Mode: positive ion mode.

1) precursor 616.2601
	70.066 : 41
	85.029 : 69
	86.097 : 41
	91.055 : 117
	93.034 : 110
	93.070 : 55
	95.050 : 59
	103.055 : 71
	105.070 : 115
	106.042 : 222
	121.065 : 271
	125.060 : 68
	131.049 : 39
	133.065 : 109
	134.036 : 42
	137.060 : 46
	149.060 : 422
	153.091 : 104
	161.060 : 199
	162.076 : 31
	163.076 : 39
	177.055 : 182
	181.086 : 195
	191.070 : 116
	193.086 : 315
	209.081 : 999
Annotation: Tentatively COc1cc(C=CCO)cc(OC)c1OC(CO)C(O)c1cc(OC)c(OC2OC(CO)C(O)C(O)C2O)c(OC)c1 or a related isomer (C28H38O14, [M+NH4]+). Collision energy 27.5.

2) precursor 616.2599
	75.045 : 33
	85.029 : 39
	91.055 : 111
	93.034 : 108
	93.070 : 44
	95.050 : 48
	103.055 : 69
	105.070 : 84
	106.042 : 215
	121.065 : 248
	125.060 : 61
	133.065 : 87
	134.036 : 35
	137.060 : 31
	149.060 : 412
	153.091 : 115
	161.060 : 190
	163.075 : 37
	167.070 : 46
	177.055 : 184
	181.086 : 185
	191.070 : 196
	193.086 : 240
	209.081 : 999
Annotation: Tentatively COc1cc(C=CCO)cc(OC)c1OC(CO)C(O)c1cc(OC)c(OC2OC(CO)C(O)C(O)C2O)c(OC)c1 or a related isomer (C28H38O14, [M+NH4]+). Collision energy 27.5.

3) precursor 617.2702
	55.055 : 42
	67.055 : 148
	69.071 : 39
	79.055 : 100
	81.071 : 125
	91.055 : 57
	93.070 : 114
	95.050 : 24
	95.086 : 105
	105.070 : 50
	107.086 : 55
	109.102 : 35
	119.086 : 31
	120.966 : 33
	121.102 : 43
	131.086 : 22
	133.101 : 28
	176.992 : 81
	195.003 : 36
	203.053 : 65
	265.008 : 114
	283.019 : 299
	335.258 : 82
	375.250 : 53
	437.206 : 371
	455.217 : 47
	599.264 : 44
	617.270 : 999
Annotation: A weak lead: LPI 18:3, C27H47O12P, [M+Na]+. Collision energy 27.5.

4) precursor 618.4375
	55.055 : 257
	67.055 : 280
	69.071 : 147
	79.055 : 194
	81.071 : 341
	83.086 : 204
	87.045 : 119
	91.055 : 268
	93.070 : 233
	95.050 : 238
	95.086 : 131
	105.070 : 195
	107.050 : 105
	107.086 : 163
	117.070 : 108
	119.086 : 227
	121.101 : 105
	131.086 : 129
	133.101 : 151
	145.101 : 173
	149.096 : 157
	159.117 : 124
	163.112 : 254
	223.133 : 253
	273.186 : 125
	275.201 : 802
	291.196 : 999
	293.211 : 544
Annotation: Likely formula C36H56O7 ([M+NH4]+, ion C36H60NO7+). Collision energy 27.5.

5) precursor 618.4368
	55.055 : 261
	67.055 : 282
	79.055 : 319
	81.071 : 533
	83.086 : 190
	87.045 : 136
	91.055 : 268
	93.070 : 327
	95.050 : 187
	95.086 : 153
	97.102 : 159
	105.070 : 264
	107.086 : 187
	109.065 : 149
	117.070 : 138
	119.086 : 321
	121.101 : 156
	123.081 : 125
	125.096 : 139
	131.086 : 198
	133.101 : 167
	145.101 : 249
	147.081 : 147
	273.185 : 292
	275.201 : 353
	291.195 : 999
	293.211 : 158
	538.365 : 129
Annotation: Likely formula C36H56O7 ([M+NH4]+, ion C36H60NO7+). Collision energy 27.5.

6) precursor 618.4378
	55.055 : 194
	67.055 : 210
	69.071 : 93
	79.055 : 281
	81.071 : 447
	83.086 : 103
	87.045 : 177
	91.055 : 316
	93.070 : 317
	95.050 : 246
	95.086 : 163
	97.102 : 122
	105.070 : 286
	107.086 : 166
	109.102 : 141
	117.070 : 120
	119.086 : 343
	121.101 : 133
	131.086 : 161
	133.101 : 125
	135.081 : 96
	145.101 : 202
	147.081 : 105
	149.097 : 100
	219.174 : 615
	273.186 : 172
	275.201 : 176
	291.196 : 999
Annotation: Likely formula C36H56O7 ([M+NH4]+, ion C36H60NO7+). Collision energy 27.5.

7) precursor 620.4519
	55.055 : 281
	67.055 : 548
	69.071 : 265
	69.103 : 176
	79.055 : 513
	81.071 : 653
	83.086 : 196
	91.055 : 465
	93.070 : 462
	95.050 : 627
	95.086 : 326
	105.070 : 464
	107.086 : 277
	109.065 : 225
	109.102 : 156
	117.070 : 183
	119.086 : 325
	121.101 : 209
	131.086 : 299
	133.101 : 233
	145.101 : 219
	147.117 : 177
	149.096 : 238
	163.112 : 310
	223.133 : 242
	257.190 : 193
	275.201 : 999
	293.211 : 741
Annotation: Best ion formula, uncertain: C36H62NO7+. Collision energy 27.5.

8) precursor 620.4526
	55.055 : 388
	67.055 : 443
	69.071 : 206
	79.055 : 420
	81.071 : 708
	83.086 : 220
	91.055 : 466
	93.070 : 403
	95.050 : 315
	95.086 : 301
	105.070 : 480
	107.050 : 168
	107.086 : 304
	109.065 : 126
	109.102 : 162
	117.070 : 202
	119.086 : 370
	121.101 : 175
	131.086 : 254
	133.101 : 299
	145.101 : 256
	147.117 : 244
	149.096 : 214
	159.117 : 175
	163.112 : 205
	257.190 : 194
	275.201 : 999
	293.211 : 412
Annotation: Best ion formula, uncertain: C36H62NO7+. Collision energy 27.5.

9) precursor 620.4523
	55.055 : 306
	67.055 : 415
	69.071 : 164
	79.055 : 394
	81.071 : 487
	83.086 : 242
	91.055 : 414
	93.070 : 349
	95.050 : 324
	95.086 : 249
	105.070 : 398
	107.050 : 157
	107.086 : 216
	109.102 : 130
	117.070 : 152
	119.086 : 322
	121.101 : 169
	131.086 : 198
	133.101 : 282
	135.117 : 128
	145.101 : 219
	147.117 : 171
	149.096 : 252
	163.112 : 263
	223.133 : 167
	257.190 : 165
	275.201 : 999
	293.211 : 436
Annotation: Best ion formula, uncertain: C36H62NO7+. Collision energy 27.5.

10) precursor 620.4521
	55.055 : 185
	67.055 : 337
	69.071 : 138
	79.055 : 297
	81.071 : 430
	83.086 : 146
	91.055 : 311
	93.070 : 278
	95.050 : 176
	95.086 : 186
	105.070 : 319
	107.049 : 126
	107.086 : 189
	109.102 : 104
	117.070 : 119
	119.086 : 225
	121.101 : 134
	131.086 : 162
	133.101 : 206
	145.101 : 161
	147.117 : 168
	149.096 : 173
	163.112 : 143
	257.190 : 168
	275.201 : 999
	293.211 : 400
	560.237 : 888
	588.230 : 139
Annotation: Best ion formula, uncertain: C36H62NO7+. Collision energy 27.5.

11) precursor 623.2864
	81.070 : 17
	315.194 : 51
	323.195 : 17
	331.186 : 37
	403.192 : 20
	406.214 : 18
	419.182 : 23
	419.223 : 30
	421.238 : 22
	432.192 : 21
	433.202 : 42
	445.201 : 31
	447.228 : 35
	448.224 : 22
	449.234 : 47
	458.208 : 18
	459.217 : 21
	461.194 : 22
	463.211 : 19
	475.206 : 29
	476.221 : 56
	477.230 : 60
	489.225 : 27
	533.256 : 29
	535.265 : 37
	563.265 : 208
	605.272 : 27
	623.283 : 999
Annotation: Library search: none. No confident formula. Precursor loses C2H4O2 to 563.265, C6H10O4 to 477.230. Fragments with one fitting formula: 81.070 C6H9+. Collision energy 27.5.

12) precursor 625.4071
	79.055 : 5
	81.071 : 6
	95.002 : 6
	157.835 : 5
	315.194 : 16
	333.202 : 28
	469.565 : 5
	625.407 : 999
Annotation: Best ion formula, uncertain: C36H58NaO7+. Collision energy 27.5.

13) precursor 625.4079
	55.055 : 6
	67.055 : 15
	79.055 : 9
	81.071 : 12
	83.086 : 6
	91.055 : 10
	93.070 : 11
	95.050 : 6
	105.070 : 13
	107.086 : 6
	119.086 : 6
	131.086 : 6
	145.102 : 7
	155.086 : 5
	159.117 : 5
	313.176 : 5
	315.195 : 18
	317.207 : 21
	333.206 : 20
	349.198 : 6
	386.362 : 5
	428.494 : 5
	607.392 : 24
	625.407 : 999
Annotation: Best ion formula, uncertain: C36H58NaO7+. Collision energy 27.5.

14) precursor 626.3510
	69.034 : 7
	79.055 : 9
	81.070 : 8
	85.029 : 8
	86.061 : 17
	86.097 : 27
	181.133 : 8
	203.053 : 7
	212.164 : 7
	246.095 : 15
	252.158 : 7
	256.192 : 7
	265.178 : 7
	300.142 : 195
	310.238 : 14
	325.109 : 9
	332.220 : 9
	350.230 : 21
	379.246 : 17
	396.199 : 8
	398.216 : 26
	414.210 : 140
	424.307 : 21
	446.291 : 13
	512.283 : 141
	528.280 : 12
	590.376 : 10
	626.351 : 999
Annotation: Best ion formula, uncertain: C30H53NNaO11+. Collision energy 27.5.

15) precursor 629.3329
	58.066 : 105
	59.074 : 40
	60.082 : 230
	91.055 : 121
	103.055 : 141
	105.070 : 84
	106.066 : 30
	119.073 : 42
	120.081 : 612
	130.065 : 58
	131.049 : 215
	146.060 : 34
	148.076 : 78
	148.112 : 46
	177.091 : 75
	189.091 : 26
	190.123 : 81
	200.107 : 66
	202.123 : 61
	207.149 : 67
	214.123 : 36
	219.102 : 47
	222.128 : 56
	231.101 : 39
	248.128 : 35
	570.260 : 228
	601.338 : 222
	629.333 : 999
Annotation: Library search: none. No confident formula. Precursor loses CO to 601.338, C3H9N to 570.260. Fragments with one fitting formula: 130.065 C9H8N+, 120.081 C8H10N+, 105.070 C8H9+, 103.055 C8H7+, 91.055 C7H7+. Collision energy 27.5.

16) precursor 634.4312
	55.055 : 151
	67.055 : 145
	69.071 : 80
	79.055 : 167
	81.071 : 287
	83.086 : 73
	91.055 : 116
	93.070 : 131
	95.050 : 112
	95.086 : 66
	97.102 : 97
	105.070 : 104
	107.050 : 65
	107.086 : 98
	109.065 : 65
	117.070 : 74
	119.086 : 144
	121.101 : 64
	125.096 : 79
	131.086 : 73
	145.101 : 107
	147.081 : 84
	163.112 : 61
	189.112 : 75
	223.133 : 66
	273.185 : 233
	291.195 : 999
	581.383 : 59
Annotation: Likely formula C36H56O8 ([M+NH4]+, ion C36H60NO8+). Collision energy 27.5.

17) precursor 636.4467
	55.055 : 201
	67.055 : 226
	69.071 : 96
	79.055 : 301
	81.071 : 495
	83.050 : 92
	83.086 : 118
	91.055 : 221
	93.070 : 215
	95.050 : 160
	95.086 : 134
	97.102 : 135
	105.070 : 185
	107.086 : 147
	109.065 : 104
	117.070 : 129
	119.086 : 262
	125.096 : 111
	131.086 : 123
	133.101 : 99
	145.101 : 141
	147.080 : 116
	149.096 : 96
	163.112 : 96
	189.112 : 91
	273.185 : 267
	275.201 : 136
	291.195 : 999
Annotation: Likely formula C36H58O8 ([M+NH4]+, ion C36H62NO8+). Collision energy 27.5.

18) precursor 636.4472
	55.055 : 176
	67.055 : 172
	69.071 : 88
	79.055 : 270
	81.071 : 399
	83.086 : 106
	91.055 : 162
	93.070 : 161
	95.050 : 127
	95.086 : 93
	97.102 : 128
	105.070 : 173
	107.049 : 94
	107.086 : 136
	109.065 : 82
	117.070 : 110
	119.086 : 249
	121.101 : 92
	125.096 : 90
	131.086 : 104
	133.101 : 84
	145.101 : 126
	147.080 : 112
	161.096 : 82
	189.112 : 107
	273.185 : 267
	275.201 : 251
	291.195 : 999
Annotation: Likely formula C36H58O8 ([M+NH4]+, ion C36H62NO8+). Collision energy 27.5.

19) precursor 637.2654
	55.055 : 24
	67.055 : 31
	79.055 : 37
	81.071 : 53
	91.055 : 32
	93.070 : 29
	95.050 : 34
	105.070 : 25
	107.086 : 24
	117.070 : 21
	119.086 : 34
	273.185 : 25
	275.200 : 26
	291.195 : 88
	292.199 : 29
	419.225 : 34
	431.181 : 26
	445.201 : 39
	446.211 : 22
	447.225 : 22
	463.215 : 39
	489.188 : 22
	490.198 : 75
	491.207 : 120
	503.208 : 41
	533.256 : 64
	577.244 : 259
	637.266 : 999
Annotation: Best ion formula, uncertain: C36H37N4O7+. This spectrum alone may not be enough to confirm it. Collision energy 27.5.

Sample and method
Study organism: Rostellularia procumbens
MS platform: Q Exactive
Data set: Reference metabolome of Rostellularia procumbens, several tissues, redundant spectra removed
